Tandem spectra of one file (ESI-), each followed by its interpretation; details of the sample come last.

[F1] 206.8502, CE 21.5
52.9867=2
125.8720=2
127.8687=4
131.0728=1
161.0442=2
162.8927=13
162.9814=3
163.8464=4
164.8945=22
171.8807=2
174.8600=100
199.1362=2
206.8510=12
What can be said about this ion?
Likely inorganic or metal-containing ion. The spectrum may be mixed. Retention 31.5 min.

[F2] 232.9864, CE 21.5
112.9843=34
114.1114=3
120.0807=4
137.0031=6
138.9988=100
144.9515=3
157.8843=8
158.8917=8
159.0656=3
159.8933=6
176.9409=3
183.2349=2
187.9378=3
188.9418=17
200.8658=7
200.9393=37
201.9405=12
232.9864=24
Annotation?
Likely inorganic or metal-containing ion. The spectrum may be mixed. Retention 31.5 min.

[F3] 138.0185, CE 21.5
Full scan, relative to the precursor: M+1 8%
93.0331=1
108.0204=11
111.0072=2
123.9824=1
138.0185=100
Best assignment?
Likely inorganic or metal-containing ion. A better scan would help confirm this. Retention 31.6 min.

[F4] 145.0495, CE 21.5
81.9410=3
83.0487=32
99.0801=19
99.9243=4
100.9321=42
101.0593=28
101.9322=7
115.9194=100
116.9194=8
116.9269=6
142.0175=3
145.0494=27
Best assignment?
Likely inorganic or metal-containing ion. A better scan would help confirm this. The spectrum may be mixed. Retention 31.6 min.

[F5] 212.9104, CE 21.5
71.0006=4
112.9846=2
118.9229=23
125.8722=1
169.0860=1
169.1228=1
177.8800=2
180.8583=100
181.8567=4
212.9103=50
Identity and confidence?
Likely inorganic or metal-containing ion. The spectrum may be mixed. Retention 31.6 min.

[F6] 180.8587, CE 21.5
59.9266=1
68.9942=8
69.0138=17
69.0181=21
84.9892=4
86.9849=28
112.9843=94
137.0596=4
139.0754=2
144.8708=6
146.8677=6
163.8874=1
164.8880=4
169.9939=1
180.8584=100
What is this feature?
Likely inorganic or metal-containing ion. The spectrum may be mixed. Retention 31.6 min.

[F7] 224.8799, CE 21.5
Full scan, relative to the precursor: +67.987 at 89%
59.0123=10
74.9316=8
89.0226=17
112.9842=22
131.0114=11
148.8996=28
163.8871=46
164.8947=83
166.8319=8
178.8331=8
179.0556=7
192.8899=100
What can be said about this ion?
Likely inorganic or metal-containing ion. Retention 31.6 min.

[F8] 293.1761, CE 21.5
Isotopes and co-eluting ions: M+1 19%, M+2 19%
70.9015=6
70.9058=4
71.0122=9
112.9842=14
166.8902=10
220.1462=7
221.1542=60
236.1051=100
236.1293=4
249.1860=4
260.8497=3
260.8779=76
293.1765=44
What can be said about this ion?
Likely formula C17H26O4 ([M-H]-, ion C17H25O4-). A better scan would help confirm this. Retention 31.6 min.

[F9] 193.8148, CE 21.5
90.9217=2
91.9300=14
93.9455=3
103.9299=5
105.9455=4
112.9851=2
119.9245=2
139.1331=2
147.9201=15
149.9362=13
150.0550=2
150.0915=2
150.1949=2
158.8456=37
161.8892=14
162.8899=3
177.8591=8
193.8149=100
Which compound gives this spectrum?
Likely inorganic or metal-containing ion. The spectrum may be mixed. Retention 31.6 min.

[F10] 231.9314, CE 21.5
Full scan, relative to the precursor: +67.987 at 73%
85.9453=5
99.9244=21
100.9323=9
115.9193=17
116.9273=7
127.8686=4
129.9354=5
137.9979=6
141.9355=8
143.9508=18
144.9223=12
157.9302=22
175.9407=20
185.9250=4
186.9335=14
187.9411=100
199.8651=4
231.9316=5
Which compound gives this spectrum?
Likely inorganic or metal-containing ion. Retention 31.6 min.

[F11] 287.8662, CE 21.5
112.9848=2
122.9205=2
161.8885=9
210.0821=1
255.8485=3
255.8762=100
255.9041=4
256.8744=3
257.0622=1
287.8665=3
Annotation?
Likely inorganic or metal-containing ion. A better scan would help confirm this. Retention 31.6 min.

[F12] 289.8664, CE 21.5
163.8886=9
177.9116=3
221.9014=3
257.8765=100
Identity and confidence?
Likely inorganic or metal-containing ion. A better scan would help confirm this. Retention 31.6 min.

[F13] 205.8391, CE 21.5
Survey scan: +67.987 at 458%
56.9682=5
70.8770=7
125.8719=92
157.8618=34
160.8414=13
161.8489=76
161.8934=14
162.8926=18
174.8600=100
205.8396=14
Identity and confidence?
Likely inorganic or metal-containing ion. Retention 31.6 min.

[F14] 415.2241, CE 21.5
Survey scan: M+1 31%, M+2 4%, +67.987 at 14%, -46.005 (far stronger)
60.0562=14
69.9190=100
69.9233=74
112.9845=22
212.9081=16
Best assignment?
Tentative composition C23H31N2O5-. A better scan would help confirm this. Much of the strong signal is not assigned to this ion. Retention 31.7 min.

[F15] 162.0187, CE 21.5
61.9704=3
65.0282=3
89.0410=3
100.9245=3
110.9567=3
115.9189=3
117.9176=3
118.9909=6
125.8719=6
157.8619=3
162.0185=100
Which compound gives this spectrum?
Likely inorganic or metal-containing ion. Retention 31.7 min.

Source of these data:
Species: Solanum lycopersicum
Instrument: Thermo Q Exactive Plus Orbitrap
Run details: strain: Moneymaker; extract: isopropanol/chloroform/methanol lipid extraction; material: roots; method: C30 reversed phase, negative mode; treatment: hypoxia (48 h waterlogging); chromatography: Reversed phase; Thermo Accucore C30 (150 x 2.1mm,2.6um)
Study: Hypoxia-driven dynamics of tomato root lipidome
